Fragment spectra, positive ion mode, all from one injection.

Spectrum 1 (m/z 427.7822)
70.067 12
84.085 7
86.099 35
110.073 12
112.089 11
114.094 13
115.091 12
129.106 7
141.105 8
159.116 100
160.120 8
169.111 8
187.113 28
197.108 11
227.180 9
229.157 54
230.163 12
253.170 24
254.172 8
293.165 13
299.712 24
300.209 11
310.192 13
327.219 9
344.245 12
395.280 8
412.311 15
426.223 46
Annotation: Small ions: 114.094 C6H12NO+, 70.067 C4H8N+. RT = 222 s

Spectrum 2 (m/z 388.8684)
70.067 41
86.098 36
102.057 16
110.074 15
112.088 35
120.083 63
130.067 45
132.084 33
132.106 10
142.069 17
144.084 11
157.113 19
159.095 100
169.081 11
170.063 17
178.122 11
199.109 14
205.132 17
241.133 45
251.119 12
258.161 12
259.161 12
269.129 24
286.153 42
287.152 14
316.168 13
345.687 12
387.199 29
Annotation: Small ions: 102.057 C4H8NO2+, 86.098 C5H12N+. Often a marker: 86.098 (leucine or isoleucine immonium); isomers are possible. RT = 212 s

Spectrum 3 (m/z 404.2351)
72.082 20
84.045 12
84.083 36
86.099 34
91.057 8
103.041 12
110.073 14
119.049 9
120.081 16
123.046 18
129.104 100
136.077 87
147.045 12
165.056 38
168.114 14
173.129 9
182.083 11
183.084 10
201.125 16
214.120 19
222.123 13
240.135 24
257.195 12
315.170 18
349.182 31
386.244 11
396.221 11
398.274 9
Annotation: Small ions: 86.099 C5H12N+, 84.083 C5H10N+, 72.082 C4H10N+. Often a marker: 86.099 (leucine or isoleucine immonium), 84.083 (lysine or pipecolate immonium); isomers are possible. RT = 175 s

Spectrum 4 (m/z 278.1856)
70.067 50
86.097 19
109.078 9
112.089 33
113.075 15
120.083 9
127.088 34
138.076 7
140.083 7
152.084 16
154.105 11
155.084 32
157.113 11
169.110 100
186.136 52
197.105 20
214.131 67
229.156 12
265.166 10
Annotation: Small ions: 109.078 C6H9N2+, 86.097 C5H12N+, 70.067 C4H8N+. Often a marker: 86.097 (leucine or isoleucine immonium), 70.067 (proline immonium); isomers are possible. RT = 185 s

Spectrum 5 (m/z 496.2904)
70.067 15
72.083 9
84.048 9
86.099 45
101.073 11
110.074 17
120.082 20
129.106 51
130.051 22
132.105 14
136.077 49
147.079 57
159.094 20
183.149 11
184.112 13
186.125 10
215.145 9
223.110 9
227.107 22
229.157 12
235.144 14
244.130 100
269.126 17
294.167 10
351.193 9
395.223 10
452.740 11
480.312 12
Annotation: Small ions: 120.082 C8H10N+, 86.099 C5H12N+, 70.067 C4H8N+. Often a marker: 120.082 (phenylalanine immonium), 86.099 (leucine or isoleucine immonium); isomers are possible. RT = 205 s

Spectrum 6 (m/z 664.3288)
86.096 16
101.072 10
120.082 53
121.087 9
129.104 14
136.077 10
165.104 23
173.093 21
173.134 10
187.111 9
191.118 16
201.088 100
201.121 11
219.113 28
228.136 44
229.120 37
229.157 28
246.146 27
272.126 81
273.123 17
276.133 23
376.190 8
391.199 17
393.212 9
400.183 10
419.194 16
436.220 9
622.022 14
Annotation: Small ions: 120.082 C8H10N+, 101.072 C4H9N2O+, 86.096 C5H12N+. Often a marker: 120.082 (phenylalanine immonium), 86.096 (leucine or isoleucine immonium); isomers are possible. RT = 193 s

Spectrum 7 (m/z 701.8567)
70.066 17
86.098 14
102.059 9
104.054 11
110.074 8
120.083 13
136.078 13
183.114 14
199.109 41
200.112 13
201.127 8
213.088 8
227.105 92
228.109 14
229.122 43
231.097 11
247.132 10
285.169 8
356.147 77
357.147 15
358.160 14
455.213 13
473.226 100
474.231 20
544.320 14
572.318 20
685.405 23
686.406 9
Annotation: Small ions: 86.098 C5H12N+, 70.066 C4H8N+. Often a marker: 70.066 (proline immonium); isomers are possible. RT = 204 s

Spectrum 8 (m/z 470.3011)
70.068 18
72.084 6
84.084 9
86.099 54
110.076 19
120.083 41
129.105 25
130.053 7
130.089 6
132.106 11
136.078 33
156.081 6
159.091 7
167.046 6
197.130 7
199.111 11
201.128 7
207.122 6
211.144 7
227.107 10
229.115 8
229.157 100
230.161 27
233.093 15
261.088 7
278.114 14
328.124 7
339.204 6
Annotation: Tentative composition C22H40N5O6+. The call may need more than this one scan. RT = 208 s

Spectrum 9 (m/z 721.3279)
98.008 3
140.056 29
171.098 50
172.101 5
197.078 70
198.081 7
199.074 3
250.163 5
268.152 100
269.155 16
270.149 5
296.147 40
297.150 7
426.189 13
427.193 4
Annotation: Likely Ritonavir, CC(C)c1nc(CN(C)C(=O)NC(C(=O)NC(Cc2ccccc2)CC(O)C(Cc2ccccc2)NC(=O)OCc2cncs2)C(C)C)cs1 (C37H48N6O5S2, [M+H]+). Likely class: Carboxylic acids and derivatives. This scan alone may not settle the call. RT = 363 s.
Ranked candidates for C37H48N6O5S2 [M+H]+: Ritonavir, CC(C)c1nc(CN(C)C(=O)NC(C(=O)NC(Cc2ccccc2)CC(O)C(Cc2ccccc2)NC(=O)OCc2cncs2)C(C)C)cs1 (78%); CC(C)c1nc(CN(C)C(=O)NC(C(=O)NC(Cc2ccccc2)C(O)CC(Cc2ccccc2)NC(=O)OCc2cncs2)C(C)C)cs1 (3%); none of these (19%)

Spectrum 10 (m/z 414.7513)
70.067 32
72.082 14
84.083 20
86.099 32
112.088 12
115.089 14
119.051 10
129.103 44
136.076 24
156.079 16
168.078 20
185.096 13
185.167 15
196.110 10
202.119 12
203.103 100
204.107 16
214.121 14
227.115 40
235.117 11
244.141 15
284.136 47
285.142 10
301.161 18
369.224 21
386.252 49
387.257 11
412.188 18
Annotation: Small ions: 115.089 C5H11N2O+, 84.083 C5H10N+, 70.067 C4H8N+. Often a marker: 84.083 (lysine or pipecolate immonium), 70.067 (proline immonium); isomers are possible. RT = 186 s

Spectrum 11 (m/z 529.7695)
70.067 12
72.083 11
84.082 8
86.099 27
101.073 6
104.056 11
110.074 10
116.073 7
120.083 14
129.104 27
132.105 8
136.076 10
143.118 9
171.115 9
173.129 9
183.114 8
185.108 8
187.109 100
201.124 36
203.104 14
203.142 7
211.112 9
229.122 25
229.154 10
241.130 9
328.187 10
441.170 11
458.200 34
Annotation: Small ions: 132.105 C6H14NO2+, 84.082 C5H10N+, 70.067 C4H8N+. RT = 192 s

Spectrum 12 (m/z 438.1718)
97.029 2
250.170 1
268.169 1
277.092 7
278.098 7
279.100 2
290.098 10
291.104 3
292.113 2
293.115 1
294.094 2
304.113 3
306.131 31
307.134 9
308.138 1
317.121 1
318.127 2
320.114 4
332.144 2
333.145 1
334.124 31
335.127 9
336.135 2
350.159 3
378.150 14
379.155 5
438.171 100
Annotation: Precursor loses C2H4O2 to 378.150, C5H8O4 to 306.131. RT = 304 s

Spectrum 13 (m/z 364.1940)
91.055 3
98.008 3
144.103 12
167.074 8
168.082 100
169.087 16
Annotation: Tentative formulas, best first: C20H30NO3S+ 0.21. RT = 313 s

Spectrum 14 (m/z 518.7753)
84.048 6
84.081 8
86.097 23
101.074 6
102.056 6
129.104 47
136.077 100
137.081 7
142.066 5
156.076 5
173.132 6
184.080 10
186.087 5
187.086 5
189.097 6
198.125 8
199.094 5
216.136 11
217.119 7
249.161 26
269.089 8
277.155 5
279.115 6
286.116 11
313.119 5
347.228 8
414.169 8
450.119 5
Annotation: Small ions: 102.056 C4H8NO2+, 86.097 C5H12N+, 84.081 C5H10N+. Often a marker: 86.097 (leucine or isoleucine immonium); isomers are possible. RT = 155 s

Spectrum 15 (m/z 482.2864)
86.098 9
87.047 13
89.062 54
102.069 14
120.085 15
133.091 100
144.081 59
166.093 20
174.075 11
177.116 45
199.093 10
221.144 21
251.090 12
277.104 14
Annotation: Tentative composition C26H41O8+. The selected precursor is its M+1 isotope peak. RT = 256 s

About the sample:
Source: Homo sapiens
Acquired on: maXis
Preparation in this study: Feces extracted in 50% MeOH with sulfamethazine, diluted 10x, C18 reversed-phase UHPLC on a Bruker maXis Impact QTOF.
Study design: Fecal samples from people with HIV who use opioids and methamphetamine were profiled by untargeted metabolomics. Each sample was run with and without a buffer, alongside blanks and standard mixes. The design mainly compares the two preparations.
Treatment: with buffer
Method: C18 RP-UHPLC, Bruker maXis Impact
Clinical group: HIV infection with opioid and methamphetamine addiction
Material: feces
Extract: 50% methanol
Study: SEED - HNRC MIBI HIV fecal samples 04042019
Keywords: CMI, SEED, HIV, fecal, Human
Repository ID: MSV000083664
